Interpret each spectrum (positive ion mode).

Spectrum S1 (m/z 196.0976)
    mz[81.035] = 8
    mz[94.066] = 11 "C6H8N+ loss of C4H6O3"
    mz[96.045] = 100 "C5H6NO+ loss of C5H8O2"
    mz[105.070] = 7 "C8H9+ loss of C2H5NO3"
    mz[107.050] = 14 "C7H7O+ loss of C3H7NO2"
    mz[135.045] = 26 "C8H7O2+ loss of C2H7NO"
    mz[136.076] = 10 "C8H10NO+ loss of C2H4O2"
    mz[139.074] = 9
    mz[194.119] = 8
    mz[196.098] = 11 "precursor"
Call: Ion C10H14NO3+, likely [M+H]+ of C10H13NO3; structure open. It comes off at 0.4 min.
Chance of each structure for C10H13NO3 [M+H]+: C=CC1C(O)NC=C2C(=O)OCCC21 (15%); none of these (85%)

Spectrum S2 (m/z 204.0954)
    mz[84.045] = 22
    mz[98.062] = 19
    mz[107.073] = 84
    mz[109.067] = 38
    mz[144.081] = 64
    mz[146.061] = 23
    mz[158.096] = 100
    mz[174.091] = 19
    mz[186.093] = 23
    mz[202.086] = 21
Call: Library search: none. Formula: undetermined. It comes off at 0.5 min.

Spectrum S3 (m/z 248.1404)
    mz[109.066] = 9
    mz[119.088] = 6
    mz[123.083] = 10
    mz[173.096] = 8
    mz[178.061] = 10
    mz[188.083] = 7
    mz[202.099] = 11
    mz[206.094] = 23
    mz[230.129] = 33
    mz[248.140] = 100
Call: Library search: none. Formula: undetermined. Neutral losses: C3H6 to 206.094, C2H6O to 202.099. By mass alone: 109.066 C7H9O+. It comes off at 1.3 min.

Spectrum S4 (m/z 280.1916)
    mz[103.055] = 19 "C8H7+ loss of C8H19NO3"
    mz[120.082] = 100 "C8H10N+ loss of C8H16O3"
    mz[121.065] = 11 "C8H9O+ loss of C8H17NO2"
    mz[121.085] = 16
    mz[123.045] = 7
    mz[123.082] = 6
    mz[159.118] = 6 "C12H15+ loss of C4H11NO3"
    mz[171.079] = 6
    mz[179.106] = 5
    mz[201.046] = 6
Call: Ion C16H26NO3+, likely [M+H]+ of C16H25NO3; structure open. It comes off at 3.2 min.

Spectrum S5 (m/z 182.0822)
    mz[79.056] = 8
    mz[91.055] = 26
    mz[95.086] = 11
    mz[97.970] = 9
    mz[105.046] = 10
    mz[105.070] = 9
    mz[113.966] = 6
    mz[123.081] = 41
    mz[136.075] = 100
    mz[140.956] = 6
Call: Tentative composition C9H12NO3+. The call may need more than this one scan. It comes off at 3.9 min.

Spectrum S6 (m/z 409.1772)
    mz[100.076] = 33 "C5H10NO+"
    mz[183.069] = 19 "C12H9NO+•"
    mz[192.103] = 23 "C11H14NO2+"
    mz[194.098] = 17 "C14H12N+"
    mz[209.080] = 21
    mz[210.114] = 100 "C11H16NO3+ loss of C12H9NO2"
    mz[222.092] = 19 "C15H12NO+ loss of C8H13NO4"
    mz[223.093] = 22
    mz[238.086] = 49 "C15H12NO2+ loss of C8H13NO3"
    mz[409.178] = 53 "precursor"
Call: Ion C23H25N2O5+, likely [M+H]+ of C23H24N2O5; structure open. Likely class: Indoles and derivatives. It comes off at 4.3 min.
Chance of each structure for C23H24N2O5 [M+H]+: Oc1cc(OCC(O)CNCCOc2ccccc2O)c2c(c1)[nH]c1ccccc12 (in silico) (5%); Oc1ccccc1OCCNCC(O)COc1cccc2[nH]c3cccc(O)c3c12 (in silico) (5%); Oc1ccccc1OCCNCC(O)COc1cccc2[nH]c3c(O)cccc3c12 (in silico) (4%); none of these (86%)

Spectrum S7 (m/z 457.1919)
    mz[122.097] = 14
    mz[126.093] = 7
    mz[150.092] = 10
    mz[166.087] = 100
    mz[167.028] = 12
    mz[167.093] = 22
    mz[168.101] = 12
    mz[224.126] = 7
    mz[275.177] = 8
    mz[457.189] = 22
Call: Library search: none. Formula: undetermined. By mass alone: 126.093 C7H12NO+, 122.097 C8H12N+. It comes off at 4.4 min.

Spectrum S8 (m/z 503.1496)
    mz[100.077] = 38 "C5H10NO+"
    mz[180.102] = 28 "C10H14NO2+"
    mz[181.085] = 12
    mz[210.092] = 13 "C14H12NO+"
    mz[211.097] = 11 "C11H15O4+"
    mz[224.128] = 60 "C12H18NO3+"
    mz[238.087] = 30 "C15H12NO2+"
    mz[299.140] = 26 "C17H19N2O3+"
    mz[423.192] = 100 "C24H27N2O5+ loss of SO3"
    mz[424.196] = 24
Call: Tentative composition C24H27N2O8S+. It comes off at 4.6 min.
Chance of each structure for C24H26N2O8S [M+H]+: COc1ccccc1OCCNCC(O)COc1c(OS(=O)(=O)O)ccc2[nH]c3ccccc3c12 (in silico) (12%); COc1ccccc1OCCNCC(COc1c(O)ccc2[nH]c3ccccc3c12)OS(=O)(=O)O (in silico) (5%); none of these (83%)

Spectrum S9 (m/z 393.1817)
    mz[100.077] = 31 "C5H10NO+"
    mz[166.087] = 42 "C9H12NO2+"
    mz[183.069] = 20 "C12H9NO+•"
    mz[184.076] = 19 "C12H10NO+"
    mz[192.102] = 20 "C11H14NO2+"
    mz[194.097] = 32 "C14H12N+ loss of C9H13NO4"
    mz[196.076] = 17 "C13H10NO+ loss of C10H15NO3"
    mz[210.113] = 100 "C11H16NO3+ loss of C12H9NO"
    mz[222.092] = 72 "C15H12NO+ loss of C8H13NO3"
    mz[393.181] = 50 "precursor"
Call: [M+H]+ of C23H24N2O4; best candidate, uncertain: Oc1ccccc1OCCNCC(O)COc1cccc2[nH]c3ccccc3c12. Likely class: Indoles and derivatives. It comes off at 4.7 min.
Chance of each structure for C23H24N2O4 [M+H]+: Oc1ccccc1OCCNCC(O)COc1cccc2[nH]c3ccccc3c12 (70%); none of these (30%)

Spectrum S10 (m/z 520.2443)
    mz[100.076] = 9 "C5H10NO+"
    mz[196.095] = 5
    mz[222.092] = 28 "C15H12NO+"
    mz[223.095] = 5
    mz[240.124] = 24 "C12H18NO4+"
    mz[283.145] = 14 "C17H19N2O2+"
    mz[398.343] = 7
    mz[423.192] = 100 "C24H27N2O5+ loss of C5H7NO"
    mz[424.194] = 31
    mz[520.244] = 7 "precursor"
Call: Tentative composition C29H34N3O6+. It comes off at 4.8 min.

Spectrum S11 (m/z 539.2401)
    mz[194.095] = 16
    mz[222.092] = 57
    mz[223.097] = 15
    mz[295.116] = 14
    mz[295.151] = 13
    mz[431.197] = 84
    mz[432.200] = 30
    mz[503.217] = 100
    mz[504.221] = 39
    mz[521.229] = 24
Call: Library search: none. Ranked ion formulas (unconfirmed): C21H39N4O10S+ (score 0.16, explains 90%). Neutral losses: H2O to 521.229. It comes off at 4.8 min.

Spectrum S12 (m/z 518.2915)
    mz[181.086] = 13
    mz[197.078] = 9
    mz[255.121] = 12
    mz[255.212] = 33 "C19H27+"
    mz[380.332] = 16 "C25H43NNa+ loss of C2H2O5S"
    mz[398.343] = 100 "C25H45NNaO+ loss of C2O4S"
    mz[399.348] = 29
    mz[420.325] = 40 "C27H43NNaO+ loss of H2O4S"
    mz[421.327] = 12
    mz[518.290] = 41 "precursor"
Call: Tentative composition C27H45NNaO5S+. Likely class: Steroids and steroid derivatives. It comes off at 5.6 min.
Chance of each structure for C27H45NO5S [M+Na]+: CC(C)CCCC(C)C1CCC2C3CC(=NO)C4=CC(OS(=O)(=O)O)CCC4(C)C3CCC12C (11%); none of these (89%)

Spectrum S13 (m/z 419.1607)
    mz[212.072] = 40 "C13H10NO2+"
    mz[225.066] = 23 "C13H9N2O2+ loss of C11H14O3"
    mz[239.081] = 44 "C14H11N2O2+ loss of C10H12O3"
    mz[240.089] = 15 "C11H14NO5+ loss of C13H9N"
    mz[251.082] = 40 "C15H11N2O2+ loss of C9H12O3"
    mz[265.098] = 25 "C16H13N2O2+ loss of C8H10O3"
    mz[266.106] = 32 "C16H14N2O2+•"
    mz[277.099] = 14 "C17H13N2O2+ loss of C7H10O3"
    mz[389.149] = 22 "C23H21N2O4+ loss of CH2O"
    mz[419.161] = 100 "precursor"
Call: Ion C24H23N2O5+, likely [M+H]+ of C24H22N2O5; structure open. It comes off at 5.8 min.

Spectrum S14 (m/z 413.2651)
    mz[97.065] = 18 "C6H9O+"
    mz[107.087] = 14 "C8H11+"
    mz[119.085] = 21
    mz[123.041] = 19
    mz[123.081] = 16
    mz[161.135] = 13
    mz[209.080] = 17
    mz[213.165] = 15 "C16H21+"
    mz[223.093] = 17
    mz[413.267] = 100
Call: Tentative composition C24H38NaO4+. This scan alone may not settle the call. It comes off at 6.0 min.

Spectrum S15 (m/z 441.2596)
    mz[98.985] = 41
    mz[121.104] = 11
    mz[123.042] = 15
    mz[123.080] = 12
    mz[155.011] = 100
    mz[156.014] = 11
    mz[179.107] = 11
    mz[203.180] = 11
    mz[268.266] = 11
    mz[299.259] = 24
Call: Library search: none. Formula: undetermined. It comes off at 6.7 min.

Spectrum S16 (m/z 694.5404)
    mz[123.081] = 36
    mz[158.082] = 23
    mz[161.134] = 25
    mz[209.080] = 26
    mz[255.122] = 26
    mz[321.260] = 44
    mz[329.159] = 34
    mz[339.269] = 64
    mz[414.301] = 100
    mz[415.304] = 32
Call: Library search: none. Formula: undetermined. By mass alone: 161.134 C12H17+. It comes off at 10.6 min.

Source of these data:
Organism listed for the study: Homo sapiens
Instrument: maXis
Sample: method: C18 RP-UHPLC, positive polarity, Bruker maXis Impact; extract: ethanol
Dataset: CIAO C18-LC-MS/MS Positive Polarity
Accession: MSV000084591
